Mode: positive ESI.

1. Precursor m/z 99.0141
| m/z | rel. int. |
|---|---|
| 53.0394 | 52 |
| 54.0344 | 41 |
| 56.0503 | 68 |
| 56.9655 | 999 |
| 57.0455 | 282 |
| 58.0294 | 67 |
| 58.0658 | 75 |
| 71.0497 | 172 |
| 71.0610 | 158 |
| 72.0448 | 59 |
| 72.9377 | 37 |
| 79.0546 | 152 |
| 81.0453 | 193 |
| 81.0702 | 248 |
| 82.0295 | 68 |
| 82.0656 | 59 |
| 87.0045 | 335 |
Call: Fragments with one fitting formula: 53.0394 C4H5+. tR 746 s.

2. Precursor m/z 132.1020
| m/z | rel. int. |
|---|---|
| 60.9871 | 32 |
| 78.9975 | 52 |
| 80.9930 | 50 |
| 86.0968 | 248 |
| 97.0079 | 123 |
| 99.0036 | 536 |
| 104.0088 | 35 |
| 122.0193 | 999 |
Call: Ion formula C6H14NO2+; adduct and structure open. Some main peaks are unassigned, so the spectrum may be mixed. tR 746 s.

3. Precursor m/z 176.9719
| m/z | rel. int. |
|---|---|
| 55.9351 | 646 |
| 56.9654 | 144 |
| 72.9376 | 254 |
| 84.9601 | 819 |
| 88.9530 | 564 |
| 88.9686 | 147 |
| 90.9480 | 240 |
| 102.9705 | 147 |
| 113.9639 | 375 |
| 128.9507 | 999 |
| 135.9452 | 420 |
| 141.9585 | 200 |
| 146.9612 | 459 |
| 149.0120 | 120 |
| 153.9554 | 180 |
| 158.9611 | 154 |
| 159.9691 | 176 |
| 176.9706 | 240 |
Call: Reads as inorganic or metal-containing ion. Confidence 0.80. tR 746 s.

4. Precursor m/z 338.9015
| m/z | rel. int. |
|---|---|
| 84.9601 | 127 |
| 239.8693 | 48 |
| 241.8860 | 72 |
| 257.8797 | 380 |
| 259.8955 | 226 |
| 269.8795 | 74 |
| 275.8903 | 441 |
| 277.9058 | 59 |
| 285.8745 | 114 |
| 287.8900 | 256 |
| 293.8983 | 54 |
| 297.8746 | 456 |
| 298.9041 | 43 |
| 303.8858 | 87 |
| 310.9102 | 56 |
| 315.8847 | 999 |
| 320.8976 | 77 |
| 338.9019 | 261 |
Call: Reads as inorganic or metal-containing ion. Confidence 0.80. tR 746 s.

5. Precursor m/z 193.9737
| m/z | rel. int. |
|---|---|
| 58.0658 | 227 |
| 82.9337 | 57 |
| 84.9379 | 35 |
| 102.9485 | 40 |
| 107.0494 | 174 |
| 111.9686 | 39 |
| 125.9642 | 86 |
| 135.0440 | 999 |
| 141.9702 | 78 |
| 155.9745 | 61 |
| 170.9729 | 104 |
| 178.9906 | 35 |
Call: Reads as inorganic or metal-containing ion. This scan alone may not settle the call. Confidence 0.78. tR 747 s.

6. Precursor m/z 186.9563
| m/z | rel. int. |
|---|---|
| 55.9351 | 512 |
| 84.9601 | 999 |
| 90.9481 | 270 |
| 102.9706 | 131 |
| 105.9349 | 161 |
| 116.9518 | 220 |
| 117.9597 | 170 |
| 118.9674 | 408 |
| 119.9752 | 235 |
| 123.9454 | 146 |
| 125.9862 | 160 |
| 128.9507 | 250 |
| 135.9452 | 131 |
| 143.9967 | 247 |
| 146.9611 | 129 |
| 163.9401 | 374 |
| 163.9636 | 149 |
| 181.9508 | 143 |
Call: Reads as inorganic or metal-containing ion. Confidence 0.80. tR 747 s.

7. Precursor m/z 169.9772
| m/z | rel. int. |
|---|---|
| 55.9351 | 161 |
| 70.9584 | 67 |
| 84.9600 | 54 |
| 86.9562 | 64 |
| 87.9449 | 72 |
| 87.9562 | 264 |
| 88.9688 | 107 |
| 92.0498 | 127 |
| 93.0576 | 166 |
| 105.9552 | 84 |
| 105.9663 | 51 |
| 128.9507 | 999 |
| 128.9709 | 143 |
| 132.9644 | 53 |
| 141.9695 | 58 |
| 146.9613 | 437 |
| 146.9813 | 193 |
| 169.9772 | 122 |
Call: Reads as inorganic or metal-containing ion. Confidence 0.80. tR 747 s.

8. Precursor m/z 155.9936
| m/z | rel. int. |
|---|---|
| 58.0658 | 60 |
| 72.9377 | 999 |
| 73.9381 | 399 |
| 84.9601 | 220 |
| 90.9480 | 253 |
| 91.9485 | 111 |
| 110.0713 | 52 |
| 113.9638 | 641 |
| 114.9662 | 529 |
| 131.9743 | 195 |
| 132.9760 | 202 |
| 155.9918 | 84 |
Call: Reads as inorganic or metal-containing ion. Confidence 0.80. tR 747 s.

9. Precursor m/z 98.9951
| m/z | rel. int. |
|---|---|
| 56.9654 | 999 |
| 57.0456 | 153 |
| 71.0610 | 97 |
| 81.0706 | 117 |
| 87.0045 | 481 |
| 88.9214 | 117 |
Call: No confident match or formula. tR 747 s.

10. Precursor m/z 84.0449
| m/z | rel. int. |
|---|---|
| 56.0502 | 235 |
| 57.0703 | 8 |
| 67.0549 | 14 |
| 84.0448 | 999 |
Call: Likely formula C4H5NO ([M+H]+, ion C4H6NO+). Confidence 0.80. tR 748 s.
Peak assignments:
m/z 84.0448 precursor
m/z 56.0502 C3H6N+ loss of CO

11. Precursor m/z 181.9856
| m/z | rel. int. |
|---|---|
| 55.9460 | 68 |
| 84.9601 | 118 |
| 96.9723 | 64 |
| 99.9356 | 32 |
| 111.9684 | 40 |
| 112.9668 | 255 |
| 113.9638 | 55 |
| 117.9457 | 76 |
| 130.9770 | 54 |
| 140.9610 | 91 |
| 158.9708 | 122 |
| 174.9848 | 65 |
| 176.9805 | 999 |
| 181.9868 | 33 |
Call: Reads as inorganic or metal-containing ion. Confidence 0.80. tR 748 s.

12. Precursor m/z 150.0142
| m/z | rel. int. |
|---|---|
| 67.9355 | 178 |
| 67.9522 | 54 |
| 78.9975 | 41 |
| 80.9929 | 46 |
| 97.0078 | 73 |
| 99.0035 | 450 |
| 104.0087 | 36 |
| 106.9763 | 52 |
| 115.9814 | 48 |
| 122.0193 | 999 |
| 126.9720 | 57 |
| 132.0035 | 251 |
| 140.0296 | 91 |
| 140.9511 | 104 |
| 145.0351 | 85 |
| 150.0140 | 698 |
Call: Reads as inorganic or metal-containing ion. This scan alone may not settle the call. Confidence 0.78. tR 749 s.

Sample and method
Acquired on: Q Exactive Plus
Run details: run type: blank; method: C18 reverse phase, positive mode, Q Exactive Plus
Title: Universtiy of Oklahoma USA soils 2019
